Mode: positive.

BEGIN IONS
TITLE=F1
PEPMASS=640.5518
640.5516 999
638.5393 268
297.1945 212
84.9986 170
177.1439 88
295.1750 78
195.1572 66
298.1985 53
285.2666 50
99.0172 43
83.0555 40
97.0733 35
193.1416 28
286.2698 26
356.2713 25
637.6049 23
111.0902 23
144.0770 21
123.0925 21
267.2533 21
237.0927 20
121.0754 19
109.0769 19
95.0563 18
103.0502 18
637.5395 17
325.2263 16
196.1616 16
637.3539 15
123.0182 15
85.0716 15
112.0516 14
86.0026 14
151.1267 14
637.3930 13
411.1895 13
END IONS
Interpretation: Fragments with one fitting formula: 144.0770 C5H10N3O2+, 103.0502 C3H7N2O2+. No confident formula. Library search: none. Eluted at 11.8 min.

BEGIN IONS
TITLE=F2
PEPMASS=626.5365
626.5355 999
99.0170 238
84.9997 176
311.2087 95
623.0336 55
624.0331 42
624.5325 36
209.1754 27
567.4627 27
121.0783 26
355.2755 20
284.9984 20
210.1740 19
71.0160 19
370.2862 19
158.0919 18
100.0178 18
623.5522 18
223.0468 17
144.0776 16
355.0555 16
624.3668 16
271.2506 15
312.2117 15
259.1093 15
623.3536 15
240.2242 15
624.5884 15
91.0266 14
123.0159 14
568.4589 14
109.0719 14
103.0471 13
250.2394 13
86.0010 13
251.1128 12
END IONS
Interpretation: Precursor loses C3H9N to 567.4627. Fragments with one fitting formula: 158.0919 C6H12N3O2+. No confident formula. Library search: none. Eluted at 11.8 min.

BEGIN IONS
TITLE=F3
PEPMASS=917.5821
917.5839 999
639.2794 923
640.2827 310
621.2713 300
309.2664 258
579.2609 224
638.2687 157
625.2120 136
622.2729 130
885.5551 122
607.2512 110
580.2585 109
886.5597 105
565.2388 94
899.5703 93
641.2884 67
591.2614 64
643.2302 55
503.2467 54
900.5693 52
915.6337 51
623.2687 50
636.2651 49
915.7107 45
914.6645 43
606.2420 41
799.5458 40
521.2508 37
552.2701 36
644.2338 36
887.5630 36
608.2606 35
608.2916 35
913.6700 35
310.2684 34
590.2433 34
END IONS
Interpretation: Precursor loses H2O to 899.5703, CH4O to 885.5551. No confident formula. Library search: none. Eluted at 11.9 min.

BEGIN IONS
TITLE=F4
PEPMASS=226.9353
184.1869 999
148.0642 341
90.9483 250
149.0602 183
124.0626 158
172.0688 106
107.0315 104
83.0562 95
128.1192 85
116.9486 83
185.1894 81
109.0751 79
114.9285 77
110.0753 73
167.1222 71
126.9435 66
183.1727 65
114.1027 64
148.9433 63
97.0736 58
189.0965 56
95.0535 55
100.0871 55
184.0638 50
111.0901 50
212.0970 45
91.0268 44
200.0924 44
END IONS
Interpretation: Reads as inorganic or metal-containing ion. A better scan would help confirm this. Eluted at 12.2 min.

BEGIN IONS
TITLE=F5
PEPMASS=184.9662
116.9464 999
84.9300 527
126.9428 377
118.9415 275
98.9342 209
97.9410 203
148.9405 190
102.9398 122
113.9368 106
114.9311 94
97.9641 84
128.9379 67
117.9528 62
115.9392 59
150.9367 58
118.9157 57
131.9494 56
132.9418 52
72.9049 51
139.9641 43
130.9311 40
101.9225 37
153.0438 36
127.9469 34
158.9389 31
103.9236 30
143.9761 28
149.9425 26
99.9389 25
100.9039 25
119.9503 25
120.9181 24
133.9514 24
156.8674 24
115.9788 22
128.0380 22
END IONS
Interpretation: Reads as inorganic or metal-containing ion. Eluted at 12.3 min.

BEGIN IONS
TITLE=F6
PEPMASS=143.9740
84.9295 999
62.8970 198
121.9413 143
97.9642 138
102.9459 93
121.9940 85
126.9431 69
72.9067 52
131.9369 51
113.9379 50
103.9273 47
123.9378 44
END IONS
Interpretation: Reads as inorganic or metal-containing ion. Eluted at 12.3 min.

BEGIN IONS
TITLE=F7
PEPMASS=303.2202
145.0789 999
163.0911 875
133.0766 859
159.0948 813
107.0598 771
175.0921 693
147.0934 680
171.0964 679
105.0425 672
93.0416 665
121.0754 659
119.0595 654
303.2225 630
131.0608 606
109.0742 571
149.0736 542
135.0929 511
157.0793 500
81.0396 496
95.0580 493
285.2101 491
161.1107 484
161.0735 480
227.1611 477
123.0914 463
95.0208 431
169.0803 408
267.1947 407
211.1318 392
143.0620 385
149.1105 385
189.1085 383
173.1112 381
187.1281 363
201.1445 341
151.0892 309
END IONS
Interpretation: Precursor loses H2O to 285.2101. No confident formula. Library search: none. Eluted at 12.3 min.

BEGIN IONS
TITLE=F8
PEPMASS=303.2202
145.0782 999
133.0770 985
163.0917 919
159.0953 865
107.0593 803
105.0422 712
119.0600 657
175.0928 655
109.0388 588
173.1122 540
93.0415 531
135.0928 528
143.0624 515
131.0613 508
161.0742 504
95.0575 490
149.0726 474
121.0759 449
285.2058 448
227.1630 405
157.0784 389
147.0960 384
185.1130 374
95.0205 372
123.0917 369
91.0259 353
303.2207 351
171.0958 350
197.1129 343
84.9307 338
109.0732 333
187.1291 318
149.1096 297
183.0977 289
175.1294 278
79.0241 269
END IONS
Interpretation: No confident formula. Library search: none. Eluted at 12.4 min.

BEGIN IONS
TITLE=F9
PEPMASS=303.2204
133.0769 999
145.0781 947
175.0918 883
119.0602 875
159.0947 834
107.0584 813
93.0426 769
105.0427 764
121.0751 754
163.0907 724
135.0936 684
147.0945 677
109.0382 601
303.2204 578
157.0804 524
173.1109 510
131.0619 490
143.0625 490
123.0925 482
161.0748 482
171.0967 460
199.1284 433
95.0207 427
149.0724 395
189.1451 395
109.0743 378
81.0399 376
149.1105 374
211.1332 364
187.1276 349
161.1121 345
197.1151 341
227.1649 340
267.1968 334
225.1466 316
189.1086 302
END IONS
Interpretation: No confident formula. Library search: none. Eluted at 12.4 min.

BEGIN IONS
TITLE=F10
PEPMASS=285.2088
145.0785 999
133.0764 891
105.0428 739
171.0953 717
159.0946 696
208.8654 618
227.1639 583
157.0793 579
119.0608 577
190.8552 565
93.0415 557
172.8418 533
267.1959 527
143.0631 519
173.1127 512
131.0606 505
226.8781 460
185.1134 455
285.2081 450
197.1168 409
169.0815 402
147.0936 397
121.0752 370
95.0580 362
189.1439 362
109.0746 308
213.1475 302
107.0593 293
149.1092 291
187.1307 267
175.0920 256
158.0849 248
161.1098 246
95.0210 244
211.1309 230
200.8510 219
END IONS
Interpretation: Fragments with one fitting formula: 119.0608 C7H7N2+. No confident formula. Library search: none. Eluted at 12.5 min.

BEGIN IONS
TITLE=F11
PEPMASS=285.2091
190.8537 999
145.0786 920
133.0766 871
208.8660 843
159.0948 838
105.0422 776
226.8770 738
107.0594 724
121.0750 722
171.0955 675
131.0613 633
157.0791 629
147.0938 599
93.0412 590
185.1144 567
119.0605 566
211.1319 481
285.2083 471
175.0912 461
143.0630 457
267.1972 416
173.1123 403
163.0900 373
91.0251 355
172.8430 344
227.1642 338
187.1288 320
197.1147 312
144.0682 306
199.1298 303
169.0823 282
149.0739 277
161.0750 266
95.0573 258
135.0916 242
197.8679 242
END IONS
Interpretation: Precursor loses H2O to 267.1972. Fragments with one fitting formula: 135.0916 C8H11N2+, 119.0605 C7H7N2+. No confident formula. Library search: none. Eluted at 12.5 min.

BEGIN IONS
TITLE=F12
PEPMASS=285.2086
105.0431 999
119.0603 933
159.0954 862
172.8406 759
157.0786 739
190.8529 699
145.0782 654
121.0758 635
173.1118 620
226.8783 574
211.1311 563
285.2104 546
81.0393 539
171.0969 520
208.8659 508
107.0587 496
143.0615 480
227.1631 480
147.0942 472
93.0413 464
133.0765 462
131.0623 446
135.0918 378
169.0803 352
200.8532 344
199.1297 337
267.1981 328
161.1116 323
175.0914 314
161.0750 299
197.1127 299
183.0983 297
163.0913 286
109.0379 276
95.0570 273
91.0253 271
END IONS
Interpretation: Precursor loses H2O to 267.1981. Fragments with one fitting formula: 135.0918 C8H11N2+, 119.0603 C7H7N2+. No confident formula. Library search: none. Eluted at 12.5 min.

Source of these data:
Organism: Sarcophyton glaucum
Mass spectrometer: maXis
Preparation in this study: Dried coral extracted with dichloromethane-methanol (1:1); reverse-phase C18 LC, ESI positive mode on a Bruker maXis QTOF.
Extract: dichloromethane-methanol (1:1)
Method: C18 reverse phase, ESI positive, maXis
Material: soft coral, dried
Setting: marine, 5-30 m depth
Title: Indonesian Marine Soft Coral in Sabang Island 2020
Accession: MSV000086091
